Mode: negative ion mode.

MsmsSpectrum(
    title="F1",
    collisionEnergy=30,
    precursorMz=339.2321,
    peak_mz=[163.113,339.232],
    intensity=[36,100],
    annotation=["C11H15O-","C23H31O2- (precursor)"]
)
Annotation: Tentatively 2,2`-Methylenebis(6-tert-butyl-p-cresol), Cc1cc(Cc2cc(C)cc(C(C)(C)C)c2O)c(O)c(C(C)(C)C)c1 or a related isomer (C23H32O2, [M-H]-). Likely class: Benzene and substituted derivatives. Elutes at 398 s.
Candidates for C23H32O2 [M-H]-, with the chance of each: 2,2`-Methylenebis(6-tert-butyl-p-cresol), Cc1cc(Cc2cc(C)cc(C(C)(C)C)c2O)c(O)c(C(C)(C)C)c1: 48% | Cc1cc(O)c(C(C)(C)C)cc1Cc1cc(C(C)(C)C)c(O)cc1C: 5% | Cc1ccc(Cc2ccc(C)c(C(C)(C)C)c2O)c(O)c1C(C)(C)C: 5% | other: 42%

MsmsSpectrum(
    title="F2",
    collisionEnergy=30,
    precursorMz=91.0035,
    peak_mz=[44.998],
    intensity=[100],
    annotation=["CHO2- (loss of CH2O2)"]
)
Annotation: The ion is C2H3O4-. A better scan would help confirm this. Elutes at 399 s.

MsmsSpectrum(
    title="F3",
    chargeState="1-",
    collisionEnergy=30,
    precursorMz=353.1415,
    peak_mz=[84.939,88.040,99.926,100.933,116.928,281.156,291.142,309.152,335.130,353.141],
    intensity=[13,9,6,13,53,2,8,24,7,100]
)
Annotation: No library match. No formula scored well. Neutral losses: H2O to 335.130, CO2 to 309.152. Small ions: 88.040 C3H6NO2-. Elutes at 400 s.

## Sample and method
Organism or sample type: Mus musculus
Acquired on: Thermo Orbitrap Exploris 120
Preparation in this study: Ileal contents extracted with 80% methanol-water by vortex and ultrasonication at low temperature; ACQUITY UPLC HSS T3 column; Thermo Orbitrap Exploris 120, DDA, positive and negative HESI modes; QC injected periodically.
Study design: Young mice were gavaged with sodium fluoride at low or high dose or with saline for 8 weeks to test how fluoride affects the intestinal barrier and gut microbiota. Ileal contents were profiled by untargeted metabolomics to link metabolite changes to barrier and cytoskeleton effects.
This injection: time: 8 weeks; treatment: sodium fluoride (gavage); strain: C57BL/6J; material: ileal contents; dose: 24 mg/kg; extract: 80% methanol-water
Data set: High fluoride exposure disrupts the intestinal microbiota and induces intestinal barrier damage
